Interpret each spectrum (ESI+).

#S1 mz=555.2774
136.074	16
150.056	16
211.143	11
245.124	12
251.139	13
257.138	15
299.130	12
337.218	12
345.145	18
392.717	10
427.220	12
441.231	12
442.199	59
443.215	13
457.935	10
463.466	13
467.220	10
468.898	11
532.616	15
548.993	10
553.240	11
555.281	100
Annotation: Best ion formula, uncertain: C27H40N4NaO7+. Another ion of the same compound would help confirm this. (p = 0.77). Observed at 3.2 min.
Peak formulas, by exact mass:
- 136.074: C6H11NNaO+
- 211.143: C9H20N2NaO2+
- 245.124: C9H17N4O4+
- 251.139: C13H19N2O3+
- 299.130: C19H15N4+
- 337.218: C23H29O2+
- 441.231: C18H34N4NaO7+
- 467.220: C26H31N2O6+ loss of CH9N2NaO
- 555.281: precursor

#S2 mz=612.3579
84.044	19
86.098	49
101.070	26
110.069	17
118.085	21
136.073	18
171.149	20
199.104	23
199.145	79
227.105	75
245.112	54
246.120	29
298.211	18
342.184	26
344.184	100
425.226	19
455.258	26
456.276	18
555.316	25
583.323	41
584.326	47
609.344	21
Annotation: Losses from the precursor: C2H4 to 584.326. Low-mass fragments fit 118.085 C5H12NO2+, 84.044 C4H6NO+. Often a marker: 84.044 (glutamate or glutamine fragment); isomers are possible. Observed at 3.3 min.

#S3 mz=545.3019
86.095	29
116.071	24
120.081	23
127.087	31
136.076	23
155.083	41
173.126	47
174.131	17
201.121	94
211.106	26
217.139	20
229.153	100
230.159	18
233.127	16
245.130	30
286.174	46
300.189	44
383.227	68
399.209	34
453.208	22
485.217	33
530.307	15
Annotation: Low-mass fragments fit 127.087 C6H11N2O+, 120.081 C8H10N+, 116.071 C5H10NO2+. Often a marker: 120.081 (phenylalanine immonium); isomers are possible. Observed at 3.4 min.

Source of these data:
Species: Fusobacterium nucleatum
MS platform: maXis
Study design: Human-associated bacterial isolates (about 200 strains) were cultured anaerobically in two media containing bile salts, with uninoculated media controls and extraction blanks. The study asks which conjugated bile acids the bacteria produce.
Strain: Fusobacterium nucleatum CTI_06
Medium: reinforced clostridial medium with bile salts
Extract: methanol
Material: bacterial culture
Time: 72 h anaerobic incubation
Method: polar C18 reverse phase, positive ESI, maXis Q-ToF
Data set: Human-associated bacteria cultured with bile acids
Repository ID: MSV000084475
